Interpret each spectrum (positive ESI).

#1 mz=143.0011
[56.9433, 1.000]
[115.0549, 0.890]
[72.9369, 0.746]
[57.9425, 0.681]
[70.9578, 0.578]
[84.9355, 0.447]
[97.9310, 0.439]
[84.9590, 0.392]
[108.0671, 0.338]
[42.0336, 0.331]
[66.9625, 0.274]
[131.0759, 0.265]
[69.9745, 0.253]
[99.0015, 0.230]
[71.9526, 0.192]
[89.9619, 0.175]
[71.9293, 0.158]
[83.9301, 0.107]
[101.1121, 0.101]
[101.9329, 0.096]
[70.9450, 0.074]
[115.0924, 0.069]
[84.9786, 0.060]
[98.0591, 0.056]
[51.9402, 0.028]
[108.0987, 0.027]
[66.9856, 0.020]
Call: Fragments with one fitting formula: 42.0336 C2H4N+. Eluted at 4.2 min.

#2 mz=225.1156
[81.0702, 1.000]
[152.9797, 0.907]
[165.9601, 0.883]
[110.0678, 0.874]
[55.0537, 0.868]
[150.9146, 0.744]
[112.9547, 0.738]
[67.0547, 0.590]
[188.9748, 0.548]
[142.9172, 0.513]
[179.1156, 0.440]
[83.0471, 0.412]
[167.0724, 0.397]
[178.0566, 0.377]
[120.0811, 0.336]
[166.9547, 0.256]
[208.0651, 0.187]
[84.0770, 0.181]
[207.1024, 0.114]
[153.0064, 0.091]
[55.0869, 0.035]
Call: Fragments with one fitting formula: 120.0811 C8H10N+, 81.0702 C6H9+, 67.0547 C5H7+, 55.0537 C4H7+. Possible markers: 120.0811 (phenylalanine immonium). Eluted at 4.1 min.

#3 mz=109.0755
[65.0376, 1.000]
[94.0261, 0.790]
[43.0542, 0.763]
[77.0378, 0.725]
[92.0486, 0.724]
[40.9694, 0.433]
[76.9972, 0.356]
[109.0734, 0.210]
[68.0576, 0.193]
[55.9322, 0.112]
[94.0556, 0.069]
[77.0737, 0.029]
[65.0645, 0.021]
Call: Ion C6H9N2+, likely [M+H]+ of C6H8N2; structure open. Eluted at 4.3 min.

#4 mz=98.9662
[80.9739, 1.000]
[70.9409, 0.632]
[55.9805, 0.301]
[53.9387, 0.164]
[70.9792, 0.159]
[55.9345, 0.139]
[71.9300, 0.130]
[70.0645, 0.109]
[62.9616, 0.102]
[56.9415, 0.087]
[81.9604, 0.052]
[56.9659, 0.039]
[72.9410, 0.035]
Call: Reads as inorganic or metal-containing ion. Eluted at 4.2 min.

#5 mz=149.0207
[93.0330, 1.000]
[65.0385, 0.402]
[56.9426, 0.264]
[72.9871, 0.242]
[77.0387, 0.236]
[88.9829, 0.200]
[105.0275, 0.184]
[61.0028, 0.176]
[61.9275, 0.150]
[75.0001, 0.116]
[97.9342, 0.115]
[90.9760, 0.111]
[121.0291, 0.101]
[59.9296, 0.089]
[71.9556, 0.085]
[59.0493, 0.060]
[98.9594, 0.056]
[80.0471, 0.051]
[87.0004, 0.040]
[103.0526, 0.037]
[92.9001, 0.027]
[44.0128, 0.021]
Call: Fragments with one fitting formula: 77.0387 C6H5+, 65.0385 C5H5+. Eluted at 4.2 min.

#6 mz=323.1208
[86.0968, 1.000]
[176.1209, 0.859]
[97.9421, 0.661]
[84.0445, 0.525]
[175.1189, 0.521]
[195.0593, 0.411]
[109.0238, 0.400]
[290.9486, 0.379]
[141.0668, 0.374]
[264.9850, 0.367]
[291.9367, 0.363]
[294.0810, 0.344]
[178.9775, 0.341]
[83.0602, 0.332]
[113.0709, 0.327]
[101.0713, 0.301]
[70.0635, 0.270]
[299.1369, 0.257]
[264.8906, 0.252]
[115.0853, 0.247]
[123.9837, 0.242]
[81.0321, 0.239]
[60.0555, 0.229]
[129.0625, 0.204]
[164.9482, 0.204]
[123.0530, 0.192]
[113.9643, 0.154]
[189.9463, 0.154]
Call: Fragments with one fitting formula: 115.0853 C5H11N2O+, 113.0709 C5H9N2O+, 101.0713 C4H9N2O+, 86.0968 C5H12N+, 84.0445 C4H6NO+, 83.0602 C4H7N2+. Possible markers: 86.0968 (leucine or isoleucine immonium), 84.0445 (glutamate or glutamine fragment). Eluted at 4.2 min.

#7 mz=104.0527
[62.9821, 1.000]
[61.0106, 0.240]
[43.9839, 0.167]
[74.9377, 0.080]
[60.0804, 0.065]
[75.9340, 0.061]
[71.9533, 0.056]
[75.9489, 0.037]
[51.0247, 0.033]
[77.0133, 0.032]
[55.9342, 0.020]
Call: Best ion formula, uncertain: C4H10NS+. This spectrum alone may not be enough to confirm it. Much of the strong signal is not assigned to this ion. Eluted at 4.1 min.

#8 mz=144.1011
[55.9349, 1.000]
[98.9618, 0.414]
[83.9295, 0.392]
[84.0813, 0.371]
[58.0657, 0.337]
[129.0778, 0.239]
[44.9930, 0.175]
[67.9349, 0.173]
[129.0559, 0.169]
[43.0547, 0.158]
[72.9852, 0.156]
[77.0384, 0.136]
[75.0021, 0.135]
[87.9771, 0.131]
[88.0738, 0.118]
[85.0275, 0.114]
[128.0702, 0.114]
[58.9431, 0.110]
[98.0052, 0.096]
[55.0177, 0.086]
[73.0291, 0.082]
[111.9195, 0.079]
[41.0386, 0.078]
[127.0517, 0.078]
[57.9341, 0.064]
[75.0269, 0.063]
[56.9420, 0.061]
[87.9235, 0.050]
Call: Composition C7H14NO2+; not identified further. Much of the strong signal is not assigned to this ion. Eluted at 4.3 min.

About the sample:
Organism: Homo sapiens
MS platform: 6545 Q-TOF LC/MS
Dose: 5 uL injection
Method: reversed-phase LC
Title: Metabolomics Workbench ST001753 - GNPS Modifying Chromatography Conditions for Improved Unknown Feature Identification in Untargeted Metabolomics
